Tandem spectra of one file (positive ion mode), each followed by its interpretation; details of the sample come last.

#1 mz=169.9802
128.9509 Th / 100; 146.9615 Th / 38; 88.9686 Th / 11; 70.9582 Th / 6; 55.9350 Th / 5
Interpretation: Likely inorganic or metal-containing ion. Retention 6.8 min.

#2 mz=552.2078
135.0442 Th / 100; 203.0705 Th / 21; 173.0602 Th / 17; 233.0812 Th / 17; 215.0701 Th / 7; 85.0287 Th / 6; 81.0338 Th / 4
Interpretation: Tentatively COc1cc(OC2OCC3C(c4ccc5c(c4)OCO5)OCC23)ccc1OC1OC(CO)C(O)C(O)C1O or a related isomer (C26H30O12, [M+NH4]+). Retention 7.5 min.
Chance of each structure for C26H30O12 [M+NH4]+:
  COc1cc(OC2OCC3C(c4ccc5c(c4)OCO5)OCC23)ccc1OC1OC(CO)C(O)C(O)C1O (56%)
  not listed (44%)
Annotated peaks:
  m/z 81.0338 C5H5O+
  m/z 85.0287 C4H5O2+
  m/z 135.0442 C8H7O2+
  m/z 173.0602 C11H9O2+
  m/z 203.0705 C12H11O3+
  m/z 215.0701 C13H11O3+
  m/z 233.0812 C13H13O4+

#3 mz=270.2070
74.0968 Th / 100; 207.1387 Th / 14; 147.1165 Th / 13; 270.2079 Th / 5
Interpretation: The ion is C15H28NO3+. A better scan would help confirm this. Retention 5.2 min.
Annotated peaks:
  m/z 147.1165 C11H15+ loss of C4H13NO3
  m/z 207.1387 C13H19O2+ loss of C2H9NO
  m/z 270.2079 precursor

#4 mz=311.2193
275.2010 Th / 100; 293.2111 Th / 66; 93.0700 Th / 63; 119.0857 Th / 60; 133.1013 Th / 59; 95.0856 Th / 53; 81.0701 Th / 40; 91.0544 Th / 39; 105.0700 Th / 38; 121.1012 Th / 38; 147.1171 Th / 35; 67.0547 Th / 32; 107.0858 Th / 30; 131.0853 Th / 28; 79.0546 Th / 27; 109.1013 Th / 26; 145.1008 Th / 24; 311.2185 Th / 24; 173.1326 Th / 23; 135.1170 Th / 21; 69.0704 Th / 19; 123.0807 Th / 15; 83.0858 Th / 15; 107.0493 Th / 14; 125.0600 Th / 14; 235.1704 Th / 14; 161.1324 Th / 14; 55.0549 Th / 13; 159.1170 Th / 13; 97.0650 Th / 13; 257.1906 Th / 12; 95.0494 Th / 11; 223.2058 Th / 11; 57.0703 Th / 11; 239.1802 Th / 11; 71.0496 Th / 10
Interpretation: Low-mass fragments fit 109.1013 C8H13+, 107.0858 C8H11+, 107.0493 C7H7O+, 105.0700 C8H9+, 97.0650 C6H9O+, 95.0856 C7H11+, 95.0494 C6H7O+, 93.0700 C7H9+, 91.0544 C7H7+, 83.0858 C6H11+, 81.0701 C6H9+, 79.0546 C6H7+, 71.0496 C4H7O+, 69.0704 C5H9+, 67.0547 C5H7+, 57.0703 C4H9+, 55.0549 C4H7+. No formula scored well. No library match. Retention 10.4 min.

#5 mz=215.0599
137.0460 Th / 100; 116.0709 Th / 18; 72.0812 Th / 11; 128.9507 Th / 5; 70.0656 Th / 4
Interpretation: Low-mass fragments fit 137.0460 C5H5N4O+, 72.0812 C4H10N+. Candidate ion formulas, none certain: C7H11N4O2S+ (48% of fragment height). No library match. Retention 0.7 min.

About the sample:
Acquired on: Q Exactive
Study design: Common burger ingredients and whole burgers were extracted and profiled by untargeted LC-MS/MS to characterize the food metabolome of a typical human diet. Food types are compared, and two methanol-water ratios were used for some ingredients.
Extract: methanol-water 4:1
Material: Burger
Method: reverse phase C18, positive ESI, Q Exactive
Data set: Burger ingredients common human diet
Tags: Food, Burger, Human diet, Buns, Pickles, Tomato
